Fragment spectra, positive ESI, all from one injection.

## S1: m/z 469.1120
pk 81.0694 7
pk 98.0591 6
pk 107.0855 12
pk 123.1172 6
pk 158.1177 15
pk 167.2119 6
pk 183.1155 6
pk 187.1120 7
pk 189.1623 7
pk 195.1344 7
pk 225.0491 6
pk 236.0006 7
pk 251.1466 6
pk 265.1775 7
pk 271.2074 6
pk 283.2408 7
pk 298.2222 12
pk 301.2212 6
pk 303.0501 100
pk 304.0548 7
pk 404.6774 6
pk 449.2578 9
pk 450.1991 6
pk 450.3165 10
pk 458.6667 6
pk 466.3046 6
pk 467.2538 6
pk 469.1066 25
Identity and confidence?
Low-mass fragments fit 158.1177 C8H16NO2+, 123.1172 C9H15+, 107.0855 C8H11+, 81.0694 C6H9+. Elutes at 4.3 min.

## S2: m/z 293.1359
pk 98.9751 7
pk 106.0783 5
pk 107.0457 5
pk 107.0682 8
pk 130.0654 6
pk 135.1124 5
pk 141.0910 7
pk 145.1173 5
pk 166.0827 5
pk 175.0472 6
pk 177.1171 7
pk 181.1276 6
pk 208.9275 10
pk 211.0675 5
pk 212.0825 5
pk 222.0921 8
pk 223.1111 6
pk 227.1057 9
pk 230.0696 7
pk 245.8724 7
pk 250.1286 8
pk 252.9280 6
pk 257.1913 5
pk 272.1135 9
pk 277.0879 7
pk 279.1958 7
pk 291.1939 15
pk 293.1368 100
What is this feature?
Tentative composition C14H22NaO5+. This ion alone may not settle the call. Elutes at 3.8 min.

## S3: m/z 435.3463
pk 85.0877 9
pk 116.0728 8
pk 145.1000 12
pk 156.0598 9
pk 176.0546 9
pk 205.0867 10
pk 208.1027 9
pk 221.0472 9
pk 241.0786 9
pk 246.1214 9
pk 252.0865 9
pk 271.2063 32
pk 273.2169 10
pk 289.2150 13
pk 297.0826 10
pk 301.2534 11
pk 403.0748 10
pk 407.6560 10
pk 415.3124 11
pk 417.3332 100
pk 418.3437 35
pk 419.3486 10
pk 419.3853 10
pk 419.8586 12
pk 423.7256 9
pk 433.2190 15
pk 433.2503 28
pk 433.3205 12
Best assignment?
Composition C27H47O4+; not identified further. Elutes at 4.4 min.

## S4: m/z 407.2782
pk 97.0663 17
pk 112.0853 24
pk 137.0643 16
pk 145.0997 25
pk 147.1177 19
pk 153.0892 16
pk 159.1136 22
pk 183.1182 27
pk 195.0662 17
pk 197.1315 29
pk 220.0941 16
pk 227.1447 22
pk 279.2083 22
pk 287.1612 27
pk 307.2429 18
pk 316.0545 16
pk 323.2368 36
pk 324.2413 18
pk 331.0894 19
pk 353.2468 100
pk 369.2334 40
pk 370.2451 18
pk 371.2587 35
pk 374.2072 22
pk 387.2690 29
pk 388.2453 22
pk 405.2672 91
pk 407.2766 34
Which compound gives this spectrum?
Composition C24H39O5+; not identified further. Elutes at 4.2 min.

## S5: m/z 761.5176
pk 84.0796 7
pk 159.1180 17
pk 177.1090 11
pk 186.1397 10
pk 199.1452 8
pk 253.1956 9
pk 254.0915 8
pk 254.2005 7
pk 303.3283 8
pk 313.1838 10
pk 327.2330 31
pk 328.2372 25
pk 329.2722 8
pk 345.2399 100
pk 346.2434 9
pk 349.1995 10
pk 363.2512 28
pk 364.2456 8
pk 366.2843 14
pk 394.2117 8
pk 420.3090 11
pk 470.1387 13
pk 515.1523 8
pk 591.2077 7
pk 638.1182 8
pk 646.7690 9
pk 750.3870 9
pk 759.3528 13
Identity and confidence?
Tentative composition C44H73O10+. A better scan would help confirm this. Elutes at 4.4 min.

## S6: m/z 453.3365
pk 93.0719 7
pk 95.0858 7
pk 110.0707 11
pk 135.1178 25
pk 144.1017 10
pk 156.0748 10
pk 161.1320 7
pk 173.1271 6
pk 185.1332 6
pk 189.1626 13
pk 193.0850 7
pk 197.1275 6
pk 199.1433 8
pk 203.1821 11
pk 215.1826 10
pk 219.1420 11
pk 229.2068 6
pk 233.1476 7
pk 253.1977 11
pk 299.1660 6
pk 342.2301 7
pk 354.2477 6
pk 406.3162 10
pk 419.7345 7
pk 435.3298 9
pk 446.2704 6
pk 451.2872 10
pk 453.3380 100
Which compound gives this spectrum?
Tentative composition C30H45O3+. Elutes at 4.6 min.

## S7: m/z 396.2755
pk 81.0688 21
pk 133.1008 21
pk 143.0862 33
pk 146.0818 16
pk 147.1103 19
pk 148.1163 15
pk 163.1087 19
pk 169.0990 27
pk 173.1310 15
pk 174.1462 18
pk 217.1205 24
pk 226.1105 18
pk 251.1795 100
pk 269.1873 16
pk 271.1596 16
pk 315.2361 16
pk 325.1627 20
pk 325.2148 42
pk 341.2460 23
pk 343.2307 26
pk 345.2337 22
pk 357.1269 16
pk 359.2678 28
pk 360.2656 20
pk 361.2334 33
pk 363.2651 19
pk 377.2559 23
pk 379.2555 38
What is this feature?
Low-mass fragments fit 133.1008 C10H13+. Elutes at 4.5 min.

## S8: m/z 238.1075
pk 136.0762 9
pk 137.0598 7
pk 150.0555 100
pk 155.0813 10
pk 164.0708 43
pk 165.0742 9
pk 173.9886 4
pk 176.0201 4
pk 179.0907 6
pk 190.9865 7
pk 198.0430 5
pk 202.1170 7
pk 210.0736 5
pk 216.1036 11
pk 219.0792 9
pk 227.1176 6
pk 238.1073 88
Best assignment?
Likely formula C12H15NO4 ([M+H]+, ion C12H16NO4+). Estimated probability 0.79. Elutes at 4.0 min.
Peak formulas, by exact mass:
- 238.1073 C12H16NO4+ (precursor)
- 164.0708 C9H10NO2+ (loss of C3H6O2)
- 150.0555 C8H8NO2+ (loss of C4H8O2)
- 137.0598 C8H9O2+
- 136.0762 C8H10NO+

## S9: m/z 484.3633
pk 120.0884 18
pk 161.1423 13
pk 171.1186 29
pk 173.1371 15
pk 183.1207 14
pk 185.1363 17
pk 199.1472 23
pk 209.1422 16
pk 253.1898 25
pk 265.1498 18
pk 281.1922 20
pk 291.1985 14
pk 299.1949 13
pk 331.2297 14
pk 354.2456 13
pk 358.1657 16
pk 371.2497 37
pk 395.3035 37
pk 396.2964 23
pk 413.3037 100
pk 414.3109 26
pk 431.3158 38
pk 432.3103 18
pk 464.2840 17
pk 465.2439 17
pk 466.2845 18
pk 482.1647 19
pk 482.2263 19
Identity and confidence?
Composition C27H50NO6+; not identified further. Much of the strong signal is not assigned to this ion. Elutes at 4.5 min.

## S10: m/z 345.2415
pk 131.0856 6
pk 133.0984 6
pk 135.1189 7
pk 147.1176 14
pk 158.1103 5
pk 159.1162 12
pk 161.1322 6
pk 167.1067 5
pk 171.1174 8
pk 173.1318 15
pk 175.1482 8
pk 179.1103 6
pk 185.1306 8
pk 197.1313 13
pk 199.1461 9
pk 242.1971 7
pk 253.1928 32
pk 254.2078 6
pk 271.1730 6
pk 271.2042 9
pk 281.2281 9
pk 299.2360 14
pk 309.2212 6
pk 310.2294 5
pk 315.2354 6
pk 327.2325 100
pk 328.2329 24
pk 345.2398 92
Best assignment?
Precursor loses CH2O2 to 299.2360. Low-mass fragments fit 173.1318 C13H17+, 171.1174 C13H15+, 167.1067 C10H15O2+, 161.1322 C12H17+, 159.1162 C12H15+, 131.0856 C10H11+. Elutes at 4.4 min.

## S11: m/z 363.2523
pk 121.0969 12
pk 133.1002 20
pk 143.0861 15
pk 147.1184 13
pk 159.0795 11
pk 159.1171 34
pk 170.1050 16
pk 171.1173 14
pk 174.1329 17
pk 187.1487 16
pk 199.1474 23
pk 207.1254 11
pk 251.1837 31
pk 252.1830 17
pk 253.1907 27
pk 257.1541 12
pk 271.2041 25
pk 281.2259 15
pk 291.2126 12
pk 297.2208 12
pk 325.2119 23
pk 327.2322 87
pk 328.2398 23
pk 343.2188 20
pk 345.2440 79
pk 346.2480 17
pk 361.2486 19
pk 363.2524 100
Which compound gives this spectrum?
Composition C22H35O4+; not identified further. Elutes at 4.5 min.

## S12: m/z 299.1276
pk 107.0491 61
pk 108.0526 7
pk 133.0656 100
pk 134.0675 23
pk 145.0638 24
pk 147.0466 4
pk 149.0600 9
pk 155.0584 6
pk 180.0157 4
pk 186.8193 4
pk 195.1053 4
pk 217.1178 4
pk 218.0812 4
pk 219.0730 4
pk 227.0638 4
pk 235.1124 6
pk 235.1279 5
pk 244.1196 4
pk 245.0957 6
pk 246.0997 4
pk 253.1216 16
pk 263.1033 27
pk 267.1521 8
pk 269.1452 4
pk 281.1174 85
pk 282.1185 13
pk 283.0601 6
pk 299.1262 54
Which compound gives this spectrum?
Tentatively Enterolactone, O=C1OCC(Cc2cccc(O)c2)C1Cc1cccc(O)c1 (C18H18O4, [M+H]+). A better scan would help confirm this. Estimated probability 0.53. Elutes at 4.5 min.
Possible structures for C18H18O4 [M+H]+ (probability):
- Enterolactone, O=C1OCC(Cc2cccc(O)c2)C1Cc1cccc(O)c1 0.53
- none of these 0.47
Peak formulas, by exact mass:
- 299.1262 C18H19O4+ (precursor)
- 281.1174 C18H17O3+ (loss of H2O)
- 253.1216 C17H17O2+ (loss of CH2O2)
- 245.0957 C18H13O+ (loss of 3 H2O)
- 235.1124 C17H15O+ (loss of CH2O2 + H2O)
- 149.0600 C9H9O2+
- 145.0638 C10H9O+
- 133.0656 C9H9O+
- 107.0491 C7H7O+

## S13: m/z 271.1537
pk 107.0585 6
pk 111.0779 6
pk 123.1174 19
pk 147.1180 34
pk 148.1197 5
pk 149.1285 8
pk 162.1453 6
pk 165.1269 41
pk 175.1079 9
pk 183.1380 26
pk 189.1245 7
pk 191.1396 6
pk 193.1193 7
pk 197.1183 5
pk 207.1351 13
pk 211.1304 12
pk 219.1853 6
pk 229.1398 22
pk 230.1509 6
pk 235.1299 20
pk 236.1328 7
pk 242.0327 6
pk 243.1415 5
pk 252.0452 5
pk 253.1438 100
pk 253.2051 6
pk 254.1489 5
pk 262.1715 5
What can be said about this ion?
Tentative composition C14H23O5+. A better scan would help confirm this. Estimated probability 0.82. Elutes at 3.8 min.
Peak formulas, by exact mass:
- 253.1438 C14H21O4+ (loss of H2O)
- 183.1380 C11H19O2+ (loss of C3H4O3)
- 165.1269 C11H17O+
- 123.1174 C9H15+

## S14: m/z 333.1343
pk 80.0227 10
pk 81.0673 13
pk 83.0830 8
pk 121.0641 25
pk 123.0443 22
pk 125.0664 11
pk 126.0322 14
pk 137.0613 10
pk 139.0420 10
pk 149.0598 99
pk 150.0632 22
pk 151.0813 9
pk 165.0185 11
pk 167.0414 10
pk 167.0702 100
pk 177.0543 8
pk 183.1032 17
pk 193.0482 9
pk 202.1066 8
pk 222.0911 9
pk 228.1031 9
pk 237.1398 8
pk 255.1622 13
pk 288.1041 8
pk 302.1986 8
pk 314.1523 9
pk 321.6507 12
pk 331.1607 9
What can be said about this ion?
Tentative composition C18H21O6+. A better scan would help confirm this. Estimated probability 0.74. Elutes at 3.9 min.
Peak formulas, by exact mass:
- 177.0543 C10H9O3+
- 167.0702 C9H11O3+
- 165.0185 C8H5O4+
- 149.0598 C9H9O2+
- 123.0443 C7H7O2+
- 121.0641 C8H9O+

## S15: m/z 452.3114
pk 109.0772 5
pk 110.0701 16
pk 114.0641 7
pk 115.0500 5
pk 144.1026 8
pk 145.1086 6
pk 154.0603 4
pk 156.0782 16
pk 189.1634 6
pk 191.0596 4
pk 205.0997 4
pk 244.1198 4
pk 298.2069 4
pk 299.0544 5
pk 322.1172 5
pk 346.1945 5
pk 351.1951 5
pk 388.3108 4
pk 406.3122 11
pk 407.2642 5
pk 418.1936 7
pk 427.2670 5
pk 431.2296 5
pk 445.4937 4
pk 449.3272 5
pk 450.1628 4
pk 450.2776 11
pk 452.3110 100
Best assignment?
Tentative composition C24H42N3O5+. Elutes at 4.3 min.

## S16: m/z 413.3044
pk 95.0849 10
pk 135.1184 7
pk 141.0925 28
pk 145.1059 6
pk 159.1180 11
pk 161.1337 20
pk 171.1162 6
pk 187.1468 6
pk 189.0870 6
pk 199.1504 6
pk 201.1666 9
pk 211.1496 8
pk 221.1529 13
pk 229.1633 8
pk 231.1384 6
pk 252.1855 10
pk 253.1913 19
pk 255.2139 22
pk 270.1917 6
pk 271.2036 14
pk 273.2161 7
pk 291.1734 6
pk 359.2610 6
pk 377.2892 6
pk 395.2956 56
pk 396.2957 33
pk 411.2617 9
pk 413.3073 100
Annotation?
Composition C27H41O3+; not identified further. Elutes at 4.5 min.

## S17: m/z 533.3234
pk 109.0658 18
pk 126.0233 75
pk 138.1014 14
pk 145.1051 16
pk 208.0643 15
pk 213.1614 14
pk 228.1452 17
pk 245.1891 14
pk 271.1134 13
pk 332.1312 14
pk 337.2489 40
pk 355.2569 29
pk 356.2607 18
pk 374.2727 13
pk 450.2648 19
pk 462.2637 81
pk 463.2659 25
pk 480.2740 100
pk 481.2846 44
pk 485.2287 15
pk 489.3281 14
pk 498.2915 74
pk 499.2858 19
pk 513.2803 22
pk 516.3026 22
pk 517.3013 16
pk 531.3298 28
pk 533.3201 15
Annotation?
Composition C26H49N2O7S+; not identified further. A better scan would help confirm this. Elutes at 4.0 min.

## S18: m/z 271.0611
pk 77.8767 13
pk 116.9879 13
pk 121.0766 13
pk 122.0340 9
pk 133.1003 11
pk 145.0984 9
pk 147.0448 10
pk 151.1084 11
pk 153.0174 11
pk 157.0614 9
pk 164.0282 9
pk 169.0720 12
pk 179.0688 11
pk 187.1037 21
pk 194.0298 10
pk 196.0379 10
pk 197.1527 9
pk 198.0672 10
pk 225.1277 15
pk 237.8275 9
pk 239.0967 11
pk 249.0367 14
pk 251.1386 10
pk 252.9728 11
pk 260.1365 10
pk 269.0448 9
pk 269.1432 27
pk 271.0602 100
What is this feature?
Low-mass fragments fit 169.0720 C6H9N4O2+, 121.0766 C7H9N2+. Elutes at 4.4 min.

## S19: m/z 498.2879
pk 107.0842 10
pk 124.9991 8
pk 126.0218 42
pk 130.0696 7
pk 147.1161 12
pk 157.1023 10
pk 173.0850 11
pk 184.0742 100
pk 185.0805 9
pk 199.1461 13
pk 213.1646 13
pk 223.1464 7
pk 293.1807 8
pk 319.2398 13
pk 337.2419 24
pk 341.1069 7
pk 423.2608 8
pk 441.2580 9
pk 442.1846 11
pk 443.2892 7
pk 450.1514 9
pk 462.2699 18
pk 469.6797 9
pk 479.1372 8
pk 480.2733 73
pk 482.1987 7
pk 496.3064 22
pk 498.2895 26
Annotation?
Unknown. Elutes at 4.0 min.

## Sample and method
Organism or sample type: Mus musculus
Instrument: maXis
Dataset: CalTech murine model autism study
Tags: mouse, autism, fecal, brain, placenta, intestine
